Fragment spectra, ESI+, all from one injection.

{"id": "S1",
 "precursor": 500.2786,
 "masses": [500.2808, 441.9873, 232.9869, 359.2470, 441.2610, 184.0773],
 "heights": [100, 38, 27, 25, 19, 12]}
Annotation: Tentative composition C25H43NO7P+. A better scan would help confirm this. Retention 1.1 min.

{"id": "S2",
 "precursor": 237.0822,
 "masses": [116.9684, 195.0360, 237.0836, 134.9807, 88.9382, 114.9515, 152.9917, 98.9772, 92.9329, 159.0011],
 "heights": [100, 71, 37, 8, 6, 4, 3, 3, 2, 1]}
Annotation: Probably not a sample metabolite as such: calcium adduct ion, CaC8H21O3S+. (p = 0.93). Retention 1.1 min.

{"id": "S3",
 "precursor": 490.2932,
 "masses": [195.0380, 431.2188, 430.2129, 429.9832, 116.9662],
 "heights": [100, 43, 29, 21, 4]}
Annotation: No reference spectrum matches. Tentative formulas, best first: C24H45NO7P+ (score 0.20, explains 77%). Neutral losses: C3H9N to 431.2188. Retention 1.2 min.

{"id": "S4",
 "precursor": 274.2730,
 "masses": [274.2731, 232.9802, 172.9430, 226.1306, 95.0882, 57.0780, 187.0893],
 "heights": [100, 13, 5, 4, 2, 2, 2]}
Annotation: Tentative composition C16H36NO2+. A better scan would help confirm this. Retention 1.2 min.

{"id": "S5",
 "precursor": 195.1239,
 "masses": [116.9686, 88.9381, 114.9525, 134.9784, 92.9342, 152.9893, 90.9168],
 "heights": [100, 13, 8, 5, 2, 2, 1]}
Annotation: Reads as inorganic or metal-containing ion. (p = 0.80). Retention 1.2 min.

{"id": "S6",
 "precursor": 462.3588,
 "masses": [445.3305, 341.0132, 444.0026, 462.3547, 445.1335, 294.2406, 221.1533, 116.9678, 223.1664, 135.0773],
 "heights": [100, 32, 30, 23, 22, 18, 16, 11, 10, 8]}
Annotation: Tentative composition C28H48NO4+. Retention 1.2 min.

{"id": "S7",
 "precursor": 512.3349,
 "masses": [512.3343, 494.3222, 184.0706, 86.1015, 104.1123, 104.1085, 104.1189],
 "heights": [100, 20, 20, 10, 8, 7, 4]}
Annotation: Tentative composition C24H51NO8P+. A better scan would help confirm this. Retention 1.2 min.

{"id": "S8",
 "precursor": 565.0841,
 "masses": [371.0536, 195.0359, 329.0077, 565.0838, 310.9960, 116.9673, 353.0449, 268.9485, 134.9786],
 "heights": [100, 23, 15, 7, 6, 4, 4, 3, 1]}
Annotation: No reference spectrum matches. Tentative formulas, best first: C27H22N2O8PS+ (score 0.10, explains 100%). Retention 1.2 min.

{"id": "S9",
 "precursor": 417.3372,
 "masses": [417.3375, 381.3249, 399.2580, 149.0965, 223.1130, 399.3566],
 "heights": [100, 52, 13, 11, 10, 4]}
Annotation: Tentative composition C27H45O3+. Retention 1.3 min.

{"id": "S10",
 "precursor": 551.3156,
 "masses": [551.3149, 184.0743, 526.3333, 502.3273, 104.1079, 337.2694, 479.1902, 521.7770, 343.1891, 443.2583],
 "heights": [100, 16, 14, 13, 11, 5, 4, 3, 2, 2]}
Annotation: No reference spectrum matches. No formula scored well. By mass alone: 104.1079 C5H14NO+. Commonly read as 104.1079 (choline), though other structures fit. Retention 1.3 min.

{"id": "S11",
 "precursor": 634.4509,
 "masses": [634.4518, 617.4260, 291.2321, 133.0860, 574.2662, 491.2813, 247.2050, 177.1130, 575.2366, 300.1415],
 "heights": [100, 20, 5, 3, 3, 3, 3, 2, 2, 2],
 "ion": ["C33H64NO10+ (precursor)", "C33H61O10+ loss of NH3", "C19H31O2+ (piece *CCOCCOc1ccc(CCCCCCCCC)cc1)", "C6H13O3+ (piece *CCOCCOCCO)", "", "", "C17H27O+ (piece *CCOc1ccc(CCCCCCCCC)cc1)", "C8H17O4+ (piece *CCOCCOCCOCCO)", "", ""]}
Annotation: [M+NH4]+ of C33H60O10, probably Nonoxynol-9, CCCCCCCCCc1ccc(OCCOCCOCCOCCOCCOCCOCCOCCOCCO)cc1. Likely class: Phenol ethers. (p = 0.83). Retention 1.4 min.
Structure candidates for C33H60O10 [M+NH4]+, most likely first: Nonoxynol-9, CCCCCCCCCc1ccc(OCCOCCOCCOCCOCCOCCOCCOCCOCCO)cc1 0.83 | CCC(C)CC(C)(CC)c1ccc(OCCOCCOCCOCCOCCOCCOCCOCCOCCO)cc1 0.04 | none of these 0.13

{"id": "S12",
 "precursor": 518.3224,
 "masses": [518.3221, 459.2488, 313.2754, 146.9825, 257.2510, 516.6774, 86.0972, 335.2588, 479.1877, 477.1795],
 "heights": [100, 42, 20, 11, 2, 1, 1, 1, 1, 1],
 "ion": ["C24H50NNaO7P+ (precursor)", "C21H41NaO7P+ loss of C3H9N", "C19H37O3+", "C2H5NaO4P+", "", "", "", "", "", ""]}
Annotation: Tentatively the lipid LPC 16:0 (C24H50NO7P, [M+Na]+). (p = 0.63). Retention 1.5 min.

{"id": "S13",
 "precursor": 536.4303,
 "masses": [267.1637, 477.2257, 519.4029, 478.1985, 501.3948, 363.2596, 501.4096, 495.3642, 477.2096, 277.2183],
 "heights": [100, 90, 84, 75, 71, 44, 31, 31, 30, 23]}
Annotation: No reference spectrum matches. No formula scored well. Neutral losses: NH3 to 519.4029, H2O + NH3 to 501.3948. Retention 1.5 min.

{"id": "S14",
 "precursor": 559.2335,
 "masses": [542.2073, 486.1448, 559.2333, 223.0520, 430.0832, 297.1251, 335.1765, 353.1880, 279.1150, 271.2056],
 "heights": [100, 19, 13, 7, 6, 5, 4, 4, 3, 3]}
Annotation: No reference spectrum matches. No formula scored well. Neutral losses: NH3 to 542.2073. Retention 1.5 min.

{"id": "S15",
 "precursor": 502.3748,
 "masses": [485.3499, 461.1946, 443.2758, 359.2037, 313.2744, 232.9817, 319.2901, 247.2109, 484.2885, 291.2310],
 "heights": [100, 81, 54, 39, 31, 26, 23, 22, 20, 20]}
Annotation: Tentatively CCCCCCCCCc1ccc(OCCOCCOCCOCCOCCOCCO)cc1 (C27H48O7, [M+NH4]+). Retention 1.5 min.

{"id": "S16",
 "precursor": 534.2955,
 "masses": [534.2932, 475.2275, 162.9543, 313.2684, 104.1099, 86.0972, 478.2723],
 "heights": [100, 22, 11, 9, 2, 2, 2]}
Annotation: Composition C24H50KNO7P+; not identified further. This ion alone may not settle the call. Retention 1.5 min.

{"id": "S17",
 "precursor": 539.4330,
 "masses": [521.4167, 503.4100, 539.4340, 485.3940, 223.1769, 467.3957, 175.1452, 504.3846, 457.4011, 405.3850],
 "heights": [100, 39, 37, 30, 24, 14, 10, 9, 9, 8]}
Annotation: Tentative composition C32H59O6+. A better scan would help confirm this. Retention 1.5 min.

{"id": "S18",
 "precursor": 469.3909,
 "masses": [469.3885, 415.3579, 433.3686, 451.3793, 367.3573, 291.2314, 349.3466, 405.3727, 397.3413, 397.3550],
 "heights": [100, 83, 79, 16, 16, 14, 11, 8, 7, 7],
 "ion": ["C28H53O5+ (precursor)", "C28H47O2+ loss of 3 H2O", "C28H49O3+ loss of 2 H2O", "C28H51O4+ loss of H2O", "C24H47O2+ loss of C4H6O3", "", "C24H45O+ loss of C4H8O4", "C27H49O2+ loss of CH2O2 + H2O", "", ""]}
Annotation: Likely formula C28H52O5 ([M+H]+, ion C28H53O5+). (p = 0.85). Retention 1.6 min.

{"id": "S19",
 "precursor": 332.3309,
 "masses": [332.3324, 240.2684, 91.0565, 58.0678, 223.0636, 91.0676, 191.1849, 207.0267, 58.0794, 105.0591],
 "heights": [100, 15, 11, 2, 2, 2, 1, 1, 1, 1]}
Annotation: Composition C23H42N+; not identified further. A better scan would help confirm this. Retention 1.6 min.

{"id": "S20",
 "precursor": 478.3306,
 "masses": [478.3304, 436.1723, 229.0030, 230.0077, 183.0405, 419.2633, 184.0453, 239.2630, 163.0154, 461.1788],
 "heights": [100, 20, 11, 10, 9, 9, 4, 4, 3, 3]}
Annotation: Tentative composition C24H49NO6P+. Retention 1.6 min.

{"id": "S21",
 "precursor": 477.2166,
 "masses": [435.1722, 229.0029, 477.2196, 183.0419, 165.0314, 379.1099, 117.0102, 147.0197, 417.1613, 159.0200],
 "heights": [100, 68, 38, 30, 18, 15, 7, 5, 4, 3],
 "ion": ["C19H33O7P2+ loss of C3H6", "C5H11O6P2+", "C22H39O7P2+ (precursor)", "", "C5H10O4P+", "C15H25O7P2+ loss of C7H14", "", "", "", ""]}
Annotation: Tentative composition C22H39O7P2+. Likely class: Benzene and substituted derivatives. (p = 0.74). Retention 1.8 min.

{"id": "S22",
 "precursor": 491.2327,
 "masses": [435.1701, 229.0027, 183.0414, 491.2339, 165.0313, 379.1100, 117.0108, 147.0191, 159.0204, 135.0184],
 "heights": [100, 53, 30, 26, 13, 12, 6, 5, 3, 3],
 "ion": ["C19H33O7P2+ loss of C4H8", "C5H11O6P2+", "", "C23H41O7P2+ (precursor)", "C5H10O4P+", "C15H25O7P2+ loss of C8H16", "", "", "", ""]}
Annotation: Tentative composition C23H41O7P2+. Likely class: Benzene and substituted derivatives. (p = 0.59). Retention 1.8 min.

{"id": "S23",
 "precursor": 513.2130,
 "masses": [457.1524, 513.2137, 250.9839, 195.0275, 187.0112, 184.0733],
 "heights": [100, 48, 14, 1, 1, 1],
 "ion": ["C24H25O9+ loss of C4H8", "C28H33O9+ (precursor)", "", "", "", ""]}
Annotation: Tentative composition C28H33O9+. A better scan would help confirm this. (p = 0.72). Retention 1.8 min.
Structure candidates for C28H32O9 [M+H]+, most likely first: COc1c(O)cc2oc(-c3cc(CCC(C)COC=O)c4c(c3)CCC(C)(C)O4)c(OC)c(=O)c2c1O 0.33 | none of these 0.67

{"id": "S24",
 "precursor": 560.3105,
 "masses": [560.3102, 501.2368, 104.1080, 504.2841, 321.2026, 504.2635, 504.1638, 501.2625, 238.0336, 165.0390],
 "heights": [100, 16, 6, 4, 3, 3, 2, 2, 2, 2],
 "ion": ["C26H52KNO7P+ (precursor)", "C23H43KO7P+ loss of C3H9N", "C5H14NO+", "C23H48KNO6P+ loss of C3H4O", "", "", "", "", "", ""]}
Annotation: Probably LPC 18:1, C26H52NO7P, as [M+K]+. (p = 0.76). Retention 1.8 min.

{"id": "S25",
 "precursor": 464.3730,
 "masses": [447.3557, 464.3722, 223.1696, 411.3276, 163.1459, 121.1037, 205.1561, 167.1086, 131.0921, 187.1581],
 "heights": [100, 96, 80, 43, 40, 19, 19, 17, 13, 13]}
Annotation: Composition C28H50NO4+; not identified further. A better scan would help confirm this. Retention 1.8 min.

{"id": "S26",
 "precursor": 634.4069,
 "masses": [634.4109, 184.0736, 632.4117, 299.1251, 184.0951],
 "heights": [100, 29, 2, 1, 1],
 "ion": ["C32H61NO9P+ (precursor)", "C5H15NO4P+", "", "", ""]}
Annotation: Tentative composition C32H61NO9P+. Likely class: Glycerophospholipids. (p = 0.78). Retention 1.9 min.

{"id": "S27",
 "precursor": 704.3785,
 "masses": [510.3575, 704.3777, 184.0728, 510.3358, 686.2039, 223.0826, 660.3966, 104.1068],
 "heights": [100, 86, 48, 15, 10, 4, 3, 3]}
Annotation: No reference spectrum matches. Tentative formulas, best first: C41H54NO9+ (score 0.15, explains 83%). Retention 1.9 min.

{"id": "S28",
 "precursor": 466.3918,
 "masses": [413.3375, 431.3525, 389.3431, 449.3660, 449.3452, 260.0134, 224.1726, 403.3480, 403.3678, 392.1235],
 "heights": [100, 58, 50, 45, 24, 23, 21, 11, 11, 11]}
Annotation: Composition C28H52NO4+; not identified further. A better scan would help confirm this. Retention 1.9 min.

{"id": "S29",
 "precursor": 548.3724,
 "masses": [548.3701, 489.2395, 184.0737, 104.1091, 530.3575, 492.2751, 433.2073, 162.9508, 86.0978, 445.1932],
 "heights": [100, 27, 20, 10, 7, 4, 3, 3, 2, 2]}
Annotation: Composition C28H55NO7P+; not identified further. A better scan would help confirm this. Retention 2.0 min.

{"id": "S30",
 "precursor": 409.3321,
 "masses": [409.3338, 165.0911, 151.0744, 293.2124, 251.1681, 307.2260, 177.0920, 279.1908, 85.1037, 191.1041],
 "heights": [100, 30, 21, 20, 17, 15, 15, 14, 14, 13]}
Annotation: Tentative composition C25H45O4+. Retention 2.0 min.

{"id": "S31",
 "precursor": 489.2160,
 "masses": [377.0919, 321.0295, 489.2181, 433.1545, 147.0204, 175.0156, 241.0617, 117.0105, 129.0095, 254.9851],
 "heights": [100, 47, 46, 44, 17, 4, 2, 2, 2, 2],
 "ion": ["C15H23O7P2+ loss of C8H16", "C11H15O7P2+ loss of C12H24", "C23H39O7P2+ (precursor)", "C19H31O7P2+ loss of C4H8", "C5H8O3P+", "C6H8O4P+", "", "", "", ""]}
Annotation: Tentative composition C23H39O7P2+. This ion alone may not settle the call. (p = 0.80). Retention 2.1 min.

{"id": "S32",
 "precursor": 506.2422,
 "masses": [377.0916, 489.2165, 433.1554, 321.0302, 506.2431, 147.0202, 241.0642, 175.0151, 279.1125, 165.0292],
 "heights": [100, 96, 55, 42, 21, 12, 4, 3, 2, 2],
 "ion": ["C15H23O7P2+ loss of C8H19N", "C23H39O7P2+ loss of NH3", "C19H31O7P2+ loss of C4H11N", "C11H15O7P2+ loss of C12H27N", "C23H42NO7P2+ (precursor)", "C5H8O3P+", "", "", "", ""]}
Annotation: Likely formula C23H38O7P2 ([M+NH4]+, ion C23H42NO7P2+). (p = 0.81). Retention 2.1 min.
Structure candidates for C23H38O7P2 [M+NH4]+, most likely first: CC(C)(C)c1cc(C(C)(C)C)c(OP2OCC3(CO2)COP(=O)(O)OC3)c(C(C)(C)C)c1 (in silico) 0.18 | none of these 0.82

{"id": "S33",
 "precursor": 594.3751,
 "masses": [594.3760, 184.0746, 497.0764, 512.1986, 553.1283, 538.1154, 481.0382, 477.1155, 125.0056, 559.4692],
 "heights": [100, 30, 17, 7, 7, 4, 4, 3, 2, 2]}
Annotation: Likely formula C29H56NO9P ([M+H]+, ion C29H57NO9P+). Retention 2.1 min.

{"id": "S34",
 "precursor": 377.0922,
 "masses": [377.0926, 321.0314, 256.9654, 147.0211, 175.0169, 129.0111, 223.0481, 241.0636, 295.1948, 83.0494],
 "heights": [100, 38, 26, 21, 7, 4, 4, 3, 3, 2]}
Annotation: Probably not a sample metabolite as such: iron adduct ion, FeC17H23NO5+. (p = 0.82). Retention 2.1 min.

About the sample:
Organism listed for the study: Homo sapiens/Rattus norvegicus
Sample: method: QTOF positive mode
Study: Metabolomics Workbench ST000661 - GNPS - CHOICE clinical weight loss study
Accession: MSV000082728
